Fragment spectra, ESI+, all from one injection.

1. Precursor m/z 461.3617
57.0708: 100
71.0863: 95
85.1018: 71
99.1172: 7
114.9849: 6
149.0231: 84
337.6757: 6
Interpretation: Tentatively CC(C)CCCCCCCCOC(=O)c1ccccc1C(=O)OCCCCCCCC(C)C or a related isomer (C29H48O4, [M+H]+). Likely class: Benzene and substituted derivatives. tR 27.6 min.
Peaks:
- 149.0231 C8H5O3+
- 99.1172 C7H15+
- 85.1018 C6H13+
- 71.0863 C5H11+
- 57.0708 C4H9+
Ranked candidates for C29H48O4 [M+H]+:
- CC(C)CCCCCCCCOC(=O)c1ccccc1C(=O)OCCCCCCCC(C)C 0.16
- 1-O-decyl 2-O-undecyl benzene-1,2-dicarboxylate, CCCCCCCCCCCOC(=O)c1ccccc1C(=O)OCCCCCCCCCC 0.08
- CC(C)CCCCCCCCCCOC(=O)c1ccccc1C(=O)OCCCCCC(C)C 0.05
- 1-O-decyl 2-O-(9-methyldecyl) benzene-1,2-dicarboxylate, CCCCCCCCCCOC(=O)c1ccccc1C(=O)OCCCCCCCCC(C)C 0.04
- 2-O-(8-methylnonyl) 1-O-undecyl benzene-1,2-dicarboxylate, CCCCCCCCCCCOC(=O)c1ccccc1C(=O)OCCCCCCCC(C)C 0.03
- other 0.64

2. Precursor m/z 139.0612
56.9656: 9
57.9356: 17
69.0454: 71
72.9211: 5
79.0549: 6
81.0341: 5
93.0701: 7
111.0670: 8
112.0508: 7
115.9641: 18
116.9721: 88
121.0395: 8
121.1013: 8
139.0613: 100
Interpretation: Small ions: 112.0508 C4H6N3O+, 111.0670 C4H7N4+, 93.0701 C7H9+. tR 27.8 min.

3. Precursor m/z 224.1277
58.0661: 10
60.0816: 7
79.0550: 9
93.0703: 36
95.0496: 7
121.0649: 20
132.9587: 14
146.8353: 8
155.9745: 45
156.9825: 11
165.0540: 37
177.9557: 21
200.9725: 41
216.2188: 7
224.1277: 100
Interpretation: Tentative composition C12H18NO3+. tR 27.8 min.

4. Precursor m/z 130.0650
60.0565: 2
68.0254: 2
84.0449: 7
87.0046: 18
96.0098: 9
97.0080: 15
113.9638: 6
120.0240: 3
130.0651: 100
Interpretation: Tentative composition C9H8N+. This spectrum alone may not be enough to confirm it. tR 27.8 min.

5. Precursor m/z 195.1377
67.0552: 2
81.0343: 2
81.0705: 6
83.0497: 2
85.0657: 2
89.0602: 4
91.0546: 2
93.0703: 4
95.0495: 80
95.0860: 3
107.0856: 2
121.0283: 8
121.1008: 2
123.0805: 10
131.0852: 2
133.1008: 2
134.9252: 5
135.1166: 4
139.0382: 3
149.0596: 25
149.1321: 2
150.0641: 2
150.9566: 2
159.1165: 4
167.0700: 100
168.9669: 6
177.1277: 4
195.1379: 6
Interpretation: Composition C12H19O2+; not identified further. Much of the strong signal is not assigned to this ion. tR 27.9 min.

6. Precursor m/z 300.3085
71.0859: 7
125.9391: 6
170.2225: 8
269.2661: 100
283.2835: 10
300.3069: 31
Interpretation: Composition C18H39N2O+; not identified further. What was isolated is the M+1 isotope of that ion. tR 27.9 min.

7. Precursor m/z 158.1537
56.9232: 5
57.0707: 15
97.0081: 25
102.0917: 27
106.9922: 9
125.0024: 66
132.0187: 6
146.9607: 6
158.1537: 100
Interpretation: Likely formula C9H19NO ([M+H]+, ion C9H20NO+). tR 28.0 min.

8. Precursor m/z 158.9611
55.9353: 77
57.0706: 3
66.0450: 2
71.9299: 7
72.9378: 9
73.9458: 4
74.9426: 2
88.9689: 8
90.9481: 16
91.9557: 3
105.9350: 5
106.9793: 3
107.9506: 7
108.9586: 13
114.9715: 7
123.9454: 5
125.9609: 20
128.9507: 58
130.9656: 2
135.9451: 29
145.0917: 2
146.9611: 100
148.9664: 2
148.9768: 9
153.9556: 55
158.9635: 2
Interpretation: Likely inorganic or metal-containing ion. tR 28.0 min.

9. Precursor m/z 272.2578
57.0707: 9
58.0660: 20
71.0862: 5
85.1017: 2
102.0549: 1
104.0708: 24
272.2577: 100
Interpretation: [M+H]+ of C16H33NO2; probably 2-(Dodecyldimethylammonio)acetate, CCCCCCCCCCCC[N+](C)(C)CC(=O)[O-] or a near isomer. tR 28.0 min.
Peaks:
- 272.2577 C16H34NO2+ precursor
- 104.0708 C4H10NO2+ (C12H24 lost)
- 85.1017 C6H13+ (C10H21NO2 lost)
- 71.0862 C5H11+
- 58.0660 C3H8N+
- 57.0707 C4H9+
Ranked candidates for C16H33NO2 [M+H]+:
- 2-(Dodecyldimethylammonio)acetate, CCCCCCCCCCCC[N+](C)(C)CC(=O)[O-] 0.82
- other 0.18

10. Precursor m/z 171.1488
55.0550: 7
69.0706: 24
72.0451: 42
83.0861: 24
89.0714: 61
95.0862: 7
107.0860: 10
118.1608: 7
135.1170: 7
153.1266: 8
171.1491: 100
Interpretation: Tentatively 3-Cyclohexyl-1,1-dimethylurea, CN(C)C(=O)NC1CCCCC1 (C9H18N2O, [M+H]+). tR 28.0 min.
Peaks:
- 171.1491 C9H19N2O+ precursor
- 107.0860 C8H11+ (CH8N2O lost)
- 95.0862 C7H11+ (C2H8N2O lost)
- 89.0714 C3H9N2O+ (C6H10 lost)
- 83.0861 C6H11+ (C3H8N2O lost)
- 72.0451 C3H6NO+ (C6H13N lost)
- 69.0706 C5H9+ (C4H10N2O lost)
- 55.0550 C4H7+ (C5H12N2O lost)
Ranked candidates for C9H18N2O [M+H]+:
- 3-Cyclohexyl-1,1-dimethylurea, CN(C)C(=O)NC1CCCCC1 0.60
- other 0.40

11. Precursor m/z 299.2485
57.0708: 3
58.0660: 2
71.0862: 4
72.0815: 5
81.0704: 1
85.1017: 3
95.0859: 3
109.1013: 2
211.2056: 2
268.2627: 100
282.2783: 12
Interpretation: Tentative composition C18H33O3+. What was isolated is the M+2 isotope of that ion. tR 28.0 min.

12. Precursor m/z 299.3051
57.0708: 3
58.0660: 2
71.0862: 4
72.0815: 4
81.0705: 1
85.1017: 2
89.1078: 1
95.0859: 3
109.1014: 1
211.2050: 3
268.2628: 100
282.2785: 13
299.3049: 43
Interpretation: Composition C18H39N2O+; not identified further. tR 28.0 min.

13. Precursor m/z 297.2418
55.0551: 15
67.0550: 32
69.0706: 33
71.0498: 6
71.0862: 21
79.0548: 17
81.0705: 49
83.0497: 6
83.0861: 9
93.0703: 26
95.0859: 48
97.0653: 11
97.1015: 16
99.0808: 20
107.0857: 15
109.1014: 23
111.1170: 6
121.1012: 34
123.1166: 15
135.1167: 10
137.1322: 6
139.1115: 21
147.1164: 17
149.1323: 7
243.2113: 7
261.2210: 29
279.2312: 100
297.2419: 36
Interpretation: Composition C18H33O3+; not identified further. tR 28.0 min.
Peaks:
- 297.2419 C18H33O3+ precursor
- 261.2210 C18H29O+ (2 H2O lost)
- 243.2113 C18H27+ (3 H2O lost)
- 149.1323 C11H17+ (C7H16O3 lost)
- 147.1164 C11H15+ (C7H18O3 lost)
- 139.1115 C9H15O+ (C9H18O2 lost)
- 137.1322 C10H17+ (C8H16O3 lost)
- 135.1167 C10H15+ (C8H18O3 lost)
- 123.1166 C9H15+ (C9H18O3 lost)
- 121.1012 C9H13+ (C9H20O3 lost)
- 111.1170 C8H15+ (C10H18O3 lost)
- 109.1014 C8H13+ (C10H20O3 lost)
- 107.0857 C8H11+ (C10H22O3 lost)
- 99.0808 C6H11O+ (C12H22O2 lost)
- 97.1015 C7H13+
- 97.0653 C6H9O+
- 95.0859 C7H11+
- 93.0703 C7H9+
- 83.0861 C6H11+
- 83.0497 C5H7O+
- 81.0705 C6H9+
- 79.0548 C6H7+
- 71.0862 C5H11+
- 71.0498 C4H7O+
- 69.0706 C5H9+
- 67.0550 C5H7+
- 55.0551 C4H7+

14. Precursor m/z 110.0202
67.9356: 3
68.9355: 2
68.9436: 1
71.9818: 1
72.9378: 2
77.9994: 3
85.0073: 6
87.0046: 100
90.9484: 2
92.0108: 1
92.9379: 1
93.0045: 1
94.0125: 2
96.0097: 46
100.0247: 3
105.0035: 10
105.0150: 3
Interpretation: Likely magnesium adduct ion: MgC2H4N3O+. tR 28.1 min.

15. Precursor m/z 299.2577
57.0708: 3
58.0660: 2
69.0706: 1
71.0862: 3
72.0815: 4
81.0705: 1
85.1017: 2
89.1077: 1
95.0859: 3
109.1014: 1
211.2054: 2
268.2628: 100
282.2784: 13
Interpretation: Tentative composition C18H35O3+. This spectrum alone may not be enough to confirm it. Much of the strong signal is not assigned to this ion. tR 28.1 min.

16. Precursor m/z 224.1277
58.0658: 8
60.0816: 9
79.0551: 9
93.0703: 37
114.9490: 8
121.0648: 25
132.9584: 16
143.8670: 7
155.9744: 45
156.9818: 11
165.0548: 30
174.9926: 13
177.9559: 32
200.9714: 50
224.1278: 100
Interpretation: Tentative composition C12H18NO3+. tR 28.2 min.

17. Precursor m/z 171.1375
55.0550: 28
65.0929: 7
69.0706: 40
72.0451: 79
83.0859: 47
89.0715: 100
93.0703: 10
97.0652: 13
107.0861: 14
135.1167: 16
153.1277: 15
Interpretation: Likely formula C10H18O2 ([M+H]+, ion C10H19O2+). tR 28.2 min.
Peaks:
- 153.1277 C10H17O+ (H2O lost)
- 135.1167 C10H15+ (2 H2O lost)
- 107.0861 C8H11+ (C2H8O2 lost)
- 97.0652 C6H9O+ (C4H10O lost)
- 93.0703 C7H9+ (C3H10O2 lost)
- 83.0859 C6H11+ (C4H8O2 lost)
- 69.0706 C5H9+ (C5H10O2 lost)
- 55.0550 C4H7+ (C6H12O2 lost)
Ranked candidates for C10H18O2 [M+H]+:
- 3-hexenyl butyrate, CCC=CCCOC(=O)CCC 0.24
- delta-Decalactone, CCCCCC1CCCC(=O)O1 0.10
- Citronellic acid, CC(C)=CCCC(C)CC(=O)O 0.06
- 3Z-Hexenyl isobutyrate, CCC=CCCOC(=O)C(C)C 0.04
- other 0.56

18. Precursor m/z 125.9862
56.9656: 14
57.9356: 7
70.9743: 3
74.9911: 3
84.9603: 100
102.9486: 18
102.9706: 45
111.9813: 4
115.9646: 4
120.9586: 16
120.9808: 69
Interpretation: Likely inorganic or metal-containing ion. tR 28.2 min.

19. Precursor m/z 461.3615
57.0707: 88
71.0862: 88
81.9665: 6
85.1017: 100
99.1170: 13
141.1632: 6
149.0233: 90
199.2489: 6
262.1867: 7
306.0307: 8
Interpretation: Tentatively CC(C)CCCCCCCCOC(=O)c1ccccc1C(=O)OCCCCCCCC(C)C or a related isomer (C29H48O4, [M+H]+). Likely class: Benzene and substituted derivatives. tR 28.2 min.
Peaks:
- 149.0233 C8H5O3+
- 141.1632 C10H21+
- 99.1170 C7H15+
- 85.1017 C6H13+
- 71.0862 C5H11+
- 57.0707 C4H9+
Ranked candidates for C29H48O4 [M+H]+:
- CC(C)CCCCCCCCOC(=O)c1ccccc1C(=O)OCCCCCCCC(C)C 0.16
- 1-O-decyl 2-O-undecyl benzene-1,2-dicarboxylate, CCCCCCCCCCCOC(=O)c1ccccc1C(=O)OCCCCCCCCCC 0.08
- CC(C)CCCCCCCCCCOC(=O)c1ccccc1C(=O)OCCCCCC(C)C 0.05
- 1-O-decyl 2-O-(9-methyldecyl) benzene-1,2-dicarboxylate, CCCCCCCCCCOC(=O)c1ccccc1C(=O)OCCCCCCCCC(C)C 0.04
- 2-O-(8-methylnonyl) 1-O-undecyl benzene-1,2-dicarboxylate, CCCCCCCCCCCOC(=O)c1ccccc1C(=O)OCCCCCCCC(C)C 0.03
- other 0.64

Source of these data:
MS platform: Q Exactive
Material: sewage sludge
Method: iterative inclusion list acquisition
Project: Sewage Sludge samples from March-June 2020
